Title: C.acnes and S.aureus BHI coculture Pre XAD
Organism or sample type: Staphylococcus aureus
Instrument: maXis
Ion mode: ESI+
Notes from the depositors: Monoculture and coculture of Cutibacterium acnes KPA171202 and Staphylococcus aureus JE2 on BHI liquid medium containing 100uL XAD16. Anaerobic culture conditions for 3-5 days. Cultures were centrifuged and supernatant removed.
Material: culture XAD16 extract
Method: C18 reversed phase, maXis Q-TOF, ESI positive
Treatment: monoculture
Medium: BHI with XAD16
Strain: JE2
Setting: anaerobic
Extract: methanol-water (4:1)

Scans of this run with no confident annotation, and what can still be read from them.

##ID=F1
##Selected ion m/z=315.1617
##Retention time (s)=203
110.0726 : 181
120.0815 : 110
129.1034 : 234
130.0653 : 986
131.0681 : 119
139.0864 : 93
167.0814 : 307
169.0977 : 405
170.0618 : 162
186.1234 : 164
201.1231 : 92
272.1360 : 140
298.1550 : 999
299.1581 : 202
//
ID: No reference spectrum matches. No formula scored well. By mass alone: 130.0653 C9H8N+, 120.0815 C8H10N+. Possible markers: 130.0653 (indole methylene).

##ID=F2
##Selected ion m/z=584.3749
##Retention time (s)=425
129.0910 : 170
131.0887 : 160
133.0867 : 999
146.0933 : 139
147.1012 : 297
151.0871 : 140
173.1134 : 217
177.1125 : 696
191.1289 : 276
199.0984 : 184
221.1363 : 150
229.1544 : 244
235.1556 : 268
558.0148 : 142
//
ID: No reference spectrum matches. No formula scored well. By mass alone: 151.0871 C8H11N2O+, 133.0867 C6H13O3+. Possible markers: 133.0867 (polyethylene glycol unit).

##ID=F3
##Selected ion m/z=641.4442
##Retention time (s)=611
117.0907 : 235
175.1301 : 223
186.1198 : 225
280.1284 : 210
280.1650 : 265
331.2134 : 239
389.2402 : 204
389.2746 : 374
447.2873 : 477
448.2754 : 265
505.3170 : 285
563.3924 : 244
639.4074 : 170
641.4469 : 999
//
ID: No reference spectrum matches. No formula scored well.

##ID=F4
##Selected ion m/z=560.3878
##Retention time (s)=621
163.1125 : 57 C11H15O+
190.1232 : 85 C12H16NO+
197.0834 : 128 C13H11NO+•
208.1332 : 55 C12H18NO2+
216.0972 : 56
218.1184 : 68 C13H16NO2+
236.1317 : 131
252.1161 : 68 C17H16O2+•
254.1381 : 225
388.2448 : 171 C21H35NNaO4+ loss of C10H20O2
448.2650 : 215
500.3727 : 243 C29H51NNaO4+ loss of C2H4O2
501.3801 : 105
560.3911 : 999 C31H55NNaO6+ (precursor)
//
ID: Likely formula C31H55NO6 ([M+Na]+, ion C31H55NNaO6+). Estimated probability 0.79.
